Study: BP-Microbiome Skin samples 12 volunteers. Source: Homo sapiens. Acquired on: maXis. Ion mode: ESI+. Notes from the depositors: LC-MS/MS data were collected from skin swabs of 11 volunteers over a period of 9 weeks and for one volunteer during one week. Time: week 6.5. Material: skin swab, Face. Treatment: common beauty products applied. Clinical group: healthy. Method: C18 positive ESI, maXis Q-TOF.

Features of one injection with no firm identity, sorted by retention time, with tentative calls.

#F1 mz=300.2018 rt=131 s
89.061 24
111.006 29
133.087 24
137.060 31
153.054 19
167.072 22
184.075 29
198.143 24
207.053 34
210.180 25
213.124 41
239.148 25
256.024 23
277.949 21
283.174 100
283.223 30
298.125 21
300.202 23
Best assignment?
Mass differences fit NH3 to 283.174. Composition C12H30NO7+; not identified further. This scan alone may not settle the call. Much of the strong signal is not assigned to this ion.

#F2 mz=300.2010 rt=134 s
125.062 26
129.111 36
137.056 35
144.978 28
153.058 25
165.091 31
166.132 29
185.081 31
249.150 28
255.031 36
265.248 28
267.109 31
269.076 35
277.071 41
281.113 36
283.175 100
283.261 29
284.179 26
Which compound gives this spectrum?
Mass differences fit NH3 to 283.175. Composition C12H30NO7+; not identified further. This scan alone may not settle the call. Much of the strong signal is not assigned to this ion.

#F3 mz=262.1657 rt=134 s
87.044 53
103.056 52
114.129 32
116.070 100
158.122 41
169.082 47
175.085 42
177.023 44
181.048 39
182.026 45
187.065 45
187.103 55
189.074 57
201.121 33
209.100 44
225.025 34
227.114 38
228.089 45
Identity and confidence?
Small ions: 116.070 C5H10NO2+, 87.044 C4H7O2+.

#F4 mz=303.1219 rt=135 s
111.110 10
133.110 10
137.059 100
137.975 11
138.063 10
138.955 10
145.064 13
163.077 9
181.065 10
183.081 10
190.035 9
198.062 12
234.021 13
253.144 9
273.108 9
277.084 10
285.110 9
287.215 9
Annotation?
Main product ions: 181.065 C13H9O+, 145.064 C10H9O+, 137.059 C8H9O2+. Ion C17H19O5+, likely [M+H]+ of C17H18O5; structure open. Confidence 0.82.

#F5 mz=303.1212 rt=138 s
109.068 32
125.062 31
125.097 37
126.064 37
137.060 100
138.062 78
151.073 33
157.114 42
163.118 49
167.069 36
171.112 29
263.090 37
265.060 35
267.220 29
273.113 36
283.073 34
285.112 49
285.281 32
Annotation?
Mass differences fit H2O to 285.112. Best ion formula, uncertain: C17H19O5+. This scan alone may not settle the call. Much of the strong signal is not assigned to this ion.

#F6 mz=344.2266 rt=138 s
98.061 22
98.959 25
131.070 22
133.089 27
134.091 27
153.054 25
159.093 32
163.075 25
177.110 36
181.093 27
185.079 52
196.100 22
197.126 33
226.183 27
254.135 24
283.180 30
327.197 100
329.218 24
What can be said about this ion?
Composition C14H34NO8+; not identified further. This scan alone may not settle the call.

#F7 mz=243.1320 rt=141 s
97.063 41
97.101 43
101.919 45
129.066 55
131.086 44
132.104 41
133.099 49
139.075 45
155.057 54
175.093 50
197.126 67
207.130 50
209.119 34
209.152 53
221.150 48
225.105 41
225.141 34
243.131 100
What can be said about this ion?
Mass differences fit CH2O2 to 197.126. Small ions: 97.101 C7H13+.

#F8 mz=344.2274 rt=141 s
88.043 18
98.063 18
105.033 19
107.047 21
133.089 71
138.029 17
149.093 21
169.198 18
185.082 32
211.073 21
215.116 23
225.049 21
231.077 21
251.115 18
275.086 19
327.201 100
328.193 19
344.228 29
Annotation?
Mass differences fit NH3 to 327.201. Composition C14H34NO8+; not identified further. This scan alone may not settle the call. Much of the strong signal is not assigned to this ion.
